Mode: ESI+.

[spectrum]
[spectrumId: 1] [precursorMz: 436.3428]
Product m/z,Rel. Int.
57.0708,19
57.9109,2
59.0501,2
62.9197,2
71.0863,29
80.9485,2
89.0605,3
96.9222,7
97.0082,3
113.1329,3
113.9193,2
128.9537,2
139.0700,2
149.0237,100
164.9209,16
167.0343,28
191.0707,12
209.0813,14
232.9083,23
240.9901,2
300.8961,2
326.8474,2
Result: [M+NH4]+ of C26H42O4; a weak lead is Diisononyl phthalate, CC(C)CCCCCCOC(=O)c1ccccc1C(=O)OCCCCCCC(C)C or something close to it. (p = 0.68). tR 7.5 min. CE 27.5.
Assigned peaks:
- 209.0813 = C11H13O4+
- 191.0707 = C11H11O3+
- 167.0343 = C8H7O4+
- 149.0237 = C8H5O3+
- 71.0863 = C5H11+
- 57.0708 = C4H9+
Candidates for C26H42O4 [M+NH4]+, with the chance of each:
- Diisononyl phthalate, CC(C)CCCCCCOC(=O)c1ccccc1C(=O)OCCCCCCC(C)C, p=0.27
- 3-O-pentadecyl 1-O-propyl benzene-1,3-dicarboxylate, CCCCCCCCCCCCCCCOC(=O)c1cccc(C(=O)OCCC)c1, p=0.03
- Dinonyl phthalate, CCCCCCCCCOC(=O)c1ccccc1C(=O)OCCCCCCCCC, p=0.03
- Octyl decyl phthalate, CCCCCCCCCCOC(=O)c1ccccc1C(=O)OCCCCCCCC, p=0.03
- not listed, p=0.64

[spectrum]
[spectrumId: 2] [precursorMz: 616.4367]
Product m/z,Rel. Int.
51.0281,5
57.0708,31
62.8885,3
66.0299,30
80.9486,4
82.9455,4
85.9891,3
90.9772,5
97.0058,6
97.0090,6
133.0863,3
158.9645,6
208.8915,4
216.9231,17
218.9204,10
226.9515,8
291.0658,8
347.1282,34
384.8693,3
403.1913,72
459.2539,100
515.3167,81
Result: Formula candidates: C40H58NO4+ (46% of fragment height). tR 7.4 min. CE 27.5.

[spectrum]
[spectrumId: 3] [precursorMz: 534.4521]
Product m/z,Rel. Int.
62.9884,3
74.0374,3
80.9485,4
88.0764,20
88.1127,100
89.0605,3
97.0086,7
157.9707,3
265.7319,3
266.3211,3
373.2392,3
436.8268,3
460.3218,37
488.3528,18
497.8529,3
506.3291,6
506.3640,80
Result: Fragments with one fitting formula: 88.1127 C5H14N+, 88.0764 C4H10NO+. The spectrum may be mixed. tR 7.4 min. CE 27.5.

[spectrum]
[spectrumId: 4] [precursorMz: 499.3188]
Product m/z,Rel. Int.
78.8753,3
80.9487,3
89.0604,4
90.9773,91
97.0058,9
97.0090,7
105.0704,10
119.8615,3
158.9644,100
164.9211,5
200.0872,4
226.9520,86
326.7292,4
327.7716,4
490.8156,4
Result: Best ion formula, uncertain: C29H48KO4+. Another ion of the same compound would help confirm this. Some main peaks are unassigned, so the spectrum may be mixed. The spectrum may be mixed. tR 7.6 min. CE 27.5.

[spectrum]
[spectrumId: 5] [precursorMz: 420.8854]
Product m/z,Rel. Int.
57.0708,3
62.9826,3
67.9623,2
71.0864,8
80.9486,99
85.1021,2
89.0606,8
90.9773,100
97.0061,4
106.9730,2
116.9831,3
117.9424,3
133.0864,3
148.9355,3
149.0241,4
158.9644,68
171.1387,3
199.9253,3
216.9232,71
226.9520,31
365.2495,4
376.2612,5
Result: Reads as inorganic or metal-containing ion. (p = 0.80). tR 7.5 min. CE 27.5.

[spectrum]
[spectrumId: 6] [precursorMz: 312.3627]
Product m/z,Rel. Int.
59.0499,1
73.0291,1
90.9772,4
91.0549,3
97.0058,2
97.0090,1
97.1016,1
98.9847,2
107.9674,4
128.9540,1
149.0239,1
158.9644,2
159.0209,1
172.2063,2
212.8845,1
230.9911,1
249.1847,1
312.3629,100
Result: Fragments with one fitting formula: 172.2063 C11H26N+, 97.1016 C7H13+, 91.0549 C7H7+, 73.0291 C3H5O2+, 59.0499 C3H7O+. Often a marker: 91.0549 (benzyl or tropylium); isomers are possible. tR 7.6 min. CE 27.5.

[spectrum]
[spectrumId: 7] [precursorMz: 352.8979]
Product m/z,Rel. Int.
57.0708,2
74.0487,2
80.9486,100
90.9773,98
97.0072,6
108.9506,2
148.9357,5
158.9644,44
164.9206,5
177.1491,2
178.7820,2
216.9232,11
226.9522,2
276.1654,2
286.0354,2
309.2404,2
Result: Reads as inorganic or metal-containing ion. (p = 0.80). tR 7.6 min. CE 27.5.

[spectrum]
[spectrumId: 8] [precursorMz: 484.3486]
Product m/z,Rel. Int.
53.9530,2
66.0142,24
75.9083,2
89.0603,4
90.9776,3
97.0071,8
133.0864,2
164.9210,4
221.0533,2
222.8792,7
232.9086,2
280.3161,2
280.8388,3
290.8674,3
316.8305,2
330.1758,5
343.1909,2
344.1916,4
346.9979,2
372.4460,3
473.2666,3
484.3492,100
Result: Best ion formula, uncertain: C29H48NaO4+. What was isolated is the M+1 isotope of that ion. tR 7.6 min. CE 27.5.

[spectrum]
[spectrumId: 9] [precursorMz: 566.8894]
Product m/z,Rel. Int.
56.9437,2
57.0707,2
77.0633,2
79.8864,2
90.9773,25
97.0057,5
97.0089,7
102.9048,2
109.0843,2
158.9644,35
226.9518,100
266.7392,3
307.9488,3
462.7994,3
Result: Reads as inorganic or metal-containing ion. (p = 0.80). tR 7.6 min. CE 27.5.

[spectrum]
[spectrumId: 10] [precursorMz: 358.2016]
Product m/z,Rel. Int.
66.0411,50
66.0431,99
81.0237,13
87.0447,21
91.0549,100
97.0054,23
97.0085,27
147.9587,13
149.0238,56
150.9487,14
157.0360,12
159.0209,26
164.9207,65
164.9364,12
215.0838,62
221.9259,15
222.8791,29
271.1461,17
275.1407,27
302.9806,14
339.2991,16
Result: Best ion formula, uncertain: C21H28NO4+. This spectrum alone may not be enough to confirm it. Some main peaks are unassigned, so the spectrum may be mixed. tR 7.6 min. CE 27.5.

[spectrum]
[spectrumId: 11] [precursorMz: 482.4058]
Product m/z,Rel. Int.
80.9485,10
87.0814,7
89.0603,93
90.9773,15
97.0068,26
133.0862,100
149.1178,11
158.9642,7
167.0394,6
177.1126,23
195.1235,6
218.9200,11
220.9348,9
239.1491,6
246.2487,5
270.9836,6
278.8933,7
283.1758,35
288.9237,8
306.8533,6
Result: C25H56NO7+; most likely C25H52O7 as [M+NH4]+. No structure assigned. (p = 0.88). tR 7.5 min. CE 27.5.
Assigned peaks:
- 283.1758 = C12H27O7+ loss of C13H29N
- 239.1491 = C10H23O6+
- 195.1235 = C8H19O5+
- 149.1178 = C7H17O3+
- 87.0814 = C5H11O+
Candidates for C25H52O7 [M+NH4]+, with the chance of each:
- CCCCCCCCCCCCCOCCOCCOCCOCCOCCOCCO, p=0.27
- CCCCCCCCCCCC(C)OCCOCCOCCOCCOCCOCCO (in silico), p=0.08
- not listed, p=0.65

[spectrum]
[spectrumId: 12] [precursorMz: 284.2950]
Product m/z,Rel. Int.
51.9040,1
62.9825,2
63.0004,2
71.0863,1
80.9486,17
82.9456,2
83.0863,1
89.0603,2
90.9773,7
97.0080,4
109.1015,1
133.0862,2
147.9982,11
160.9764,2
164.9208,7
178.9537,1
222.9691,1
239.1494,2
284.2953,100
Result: Best ion formula, uncertain: C18H38NO+. This spectrum alone may not be enough to confirm it. The spectrum may be mixed. tR 7.4 min. CE 27.5.

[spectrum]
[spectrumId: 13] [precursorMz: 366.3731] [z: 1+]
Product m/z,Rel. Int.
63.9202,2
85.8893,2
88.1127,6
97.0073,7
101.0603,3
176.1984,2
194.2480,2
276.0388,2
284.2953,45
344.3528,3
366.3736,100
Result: Formula candidates: C24H48NO+ (42% of fragment height). The first would be C24H47NO as [M+H]+. Assuming C24H48NO+: fragment formulas: 284.2953 C18H38NO+, 88.1127 C5H14N+. tR 7.4 min. CE 27.5.

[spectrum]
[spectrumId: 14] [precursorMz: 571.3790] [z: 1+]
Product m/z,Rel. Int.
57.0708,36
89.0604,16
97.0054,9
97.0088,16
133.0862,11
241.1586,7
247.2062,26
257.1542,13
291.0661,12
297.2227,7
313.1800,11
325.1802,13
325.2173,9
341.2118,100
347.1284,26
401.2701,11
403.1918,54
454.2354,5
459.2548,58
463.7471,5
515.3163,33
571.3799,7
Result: Fragments with one fitting formula: 133.0862 C6H13O3+, 89.0604 C4H9O2+. Often a marker: 89.0604 (polyethylene glycol unit); isomers are possible. tR 7.4 min. CE 27.5.

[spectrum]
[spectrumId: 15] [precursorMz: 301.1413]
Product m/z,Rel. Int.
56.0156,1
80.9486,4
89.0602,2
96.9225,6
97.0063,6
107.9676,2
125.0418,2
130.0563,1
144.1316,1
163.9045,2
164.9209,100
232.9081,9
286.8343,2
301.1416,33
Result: Composition C16H22NaO4+; not identified further. Another ion of the same compound would help confirm this. Some main peaks are unassigned, so the spectrum may be mixed. tR 7.3 min. CE 27.5.

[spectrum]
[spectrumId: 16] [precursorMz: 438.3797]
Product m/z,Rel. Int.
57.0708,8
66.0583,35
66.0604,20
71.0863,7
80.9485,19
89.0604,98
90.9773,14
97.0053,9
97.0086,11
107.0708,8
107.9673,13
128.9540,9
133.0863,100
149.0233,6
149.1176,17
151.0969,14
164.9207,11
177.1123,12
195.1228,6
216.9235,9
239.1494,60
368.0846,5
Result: C23H52NO6+; most likely C23H48O6 as [M+NH4]+. No structure assigned. (p = 0.85). tR 7.5 min. CE 27.5.
Assigned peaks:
- 239.1494 = C10H23O6+ loss of C13H29N
- 195.1228 = C8H19O5+
- 151.0969 = C6H15O4+
- 149.1176 = C7H17O3+
- 107.0708 = C4H11O3+
- 71.0863 = C5H11+
- 57.0708 = C4H9+
Candidates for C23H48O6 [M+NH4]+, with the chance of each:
- 2-[2-[2-[2-(2-tridecoxyethoxy)ethoxy]ethoxy]ethoxy]ethanol, CCCCCCCCCCCCCOCCOCCOCCOCCOCCO, p=0.13
- CCCCCCCCCCCC(C)OCCOCCOCCOCCOCCO (in silico), p=0.08
- CCCCCCCC(CCCCC)OCCOCCOCCOCCOCCO, p=0.03
- not listed, p=0.76

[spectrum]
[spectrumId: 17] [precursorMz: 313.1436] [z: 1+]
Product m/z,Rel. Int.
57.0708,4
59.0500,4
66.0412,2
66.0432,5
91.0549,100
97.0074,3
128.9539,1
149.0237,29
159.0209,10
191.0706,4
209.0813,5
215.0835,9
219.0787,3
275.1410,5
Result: Likely Benzyl butyl phthalate, CCCCOC(=O)c1ccccc1C(=O)OCc1ccccc1 or a close isomer (C19H20O4, [M+H]+). (p = 0.83). tR 7.4 min. CE 27.5.
Assigned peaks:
- 209.0813 = C11H13O4+ loss of C8H8
- 191.0706 = C11H11O3+ loss of C8H10O
- 149.0237 = C8H5O3+ loss of C11H16O
- 91.0549 = C7H7+
Candidates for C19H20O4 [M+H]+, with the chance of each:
- Benzyl butyl phthalate, CCCCOC(=O)c1ccccc1C(=O)OCc1ccccc1, p=0.83
- not listed, p=0.17

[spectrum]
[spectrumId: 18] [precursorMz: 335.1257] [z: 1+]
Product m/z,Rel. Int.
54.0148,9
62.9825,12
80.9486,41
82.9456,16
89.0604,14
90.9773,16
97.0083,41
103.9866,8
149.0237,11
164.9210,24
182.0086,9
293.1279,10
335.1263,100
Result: Composition C19H20NaO4+; not identified further. Another ion of the same compound would help confirm this. Some main peaks are unassigned, so the spectrum may be mixed. tR 7.5 min. CE 27.5.

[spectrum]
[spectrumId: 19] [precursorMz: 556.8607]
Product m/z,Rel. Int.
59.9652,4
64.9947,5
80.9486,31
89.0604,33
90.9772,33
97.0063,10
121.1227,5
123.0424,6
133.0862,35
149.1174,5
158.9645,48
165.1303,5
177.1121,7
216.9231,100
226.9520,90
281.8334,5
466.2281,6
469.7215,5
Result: Reads as inorganic or metal-containing ion. (p = 0.80). tR 7.5 min. CE 27.5.

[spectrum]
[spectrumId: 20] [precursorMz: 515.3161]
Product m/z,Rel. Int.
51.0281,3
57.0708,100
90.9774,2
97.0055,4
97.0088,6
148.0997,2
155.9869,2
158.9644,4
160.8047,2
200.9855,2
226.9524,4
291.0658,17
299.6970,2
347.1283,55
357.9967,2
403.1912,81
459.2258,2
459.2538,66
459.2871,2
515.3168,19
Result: Best ion formula, uncertain: C34H43O4+. (p = 0.57). tR 7.4 min. CE 27.5.
Assigned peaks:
- 515.3168 = precursor
- 459.2538 = C30H35O4+ loss of C4H8
- 403.1912 = C26H27O4+ loss of C8H16
- 347.1283 = C22H19O4+ loss of C12H24
- 291.0658 = C18H11O4+
- 57.0708 = C4H9+

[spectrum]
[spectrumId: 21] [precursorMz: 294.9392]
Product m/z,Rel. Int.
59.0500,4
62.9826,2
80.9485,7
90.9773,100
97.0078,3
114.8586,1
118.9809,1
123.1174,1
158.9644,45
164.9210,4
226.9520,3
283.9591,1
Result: Reads as inorganic or metal-containing ion. (p = 0.80). tR 7.4 min. CE 27.5.

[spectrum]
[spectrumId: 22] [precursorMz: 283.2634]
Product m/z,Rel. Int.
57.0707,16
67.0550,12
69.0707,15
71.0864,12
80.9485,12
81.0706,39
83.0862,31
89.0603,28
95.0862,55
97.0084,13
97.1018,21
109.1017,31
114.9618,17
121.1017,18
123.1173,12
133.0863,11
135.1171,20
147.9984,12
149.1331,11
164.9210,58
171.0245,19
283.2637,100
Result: C18H35O2+; most likely C18H34O2 as [M+H]+. No structure assigned. (p = 0.92). tR 7.5 min. CE 27.5.
Assigned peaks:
- 283.2637 = precursor
- 149.1331 = C11H17+ loss of C7H18O2
- 135.1171 = C10H15+ loss of C8H20O2
- 123.1173 = C9H15+ loss of C9H20O2
- 121.1017 = C9H13+ loss of C9H22O2
- 109.1017 = C8H13+ loss of C10H22O2
- 97.1018 = C7H13+ loss of C11H22O2
- 95.0862 = C7H11+ loss of C11H24O2
- 83.0862 = C6H11+
- 81.0706 = C6H9+
- 71.0864 = C5H11+
- 69.0707 = C5H9+
- 67.0550 = C5H7+
- 57.0707 = C4H9+

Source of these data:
Organism or sample type: Homo sapiens
MS platform: Thermo Q Exactive Orbitrap
Treatment: adipogenic differentiation cocktail
Extract: hexane phase
Strain: TERT-hWA
Material: Adipocyte spheroids
Method: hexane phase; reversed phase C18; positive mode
Time: day 12
Title: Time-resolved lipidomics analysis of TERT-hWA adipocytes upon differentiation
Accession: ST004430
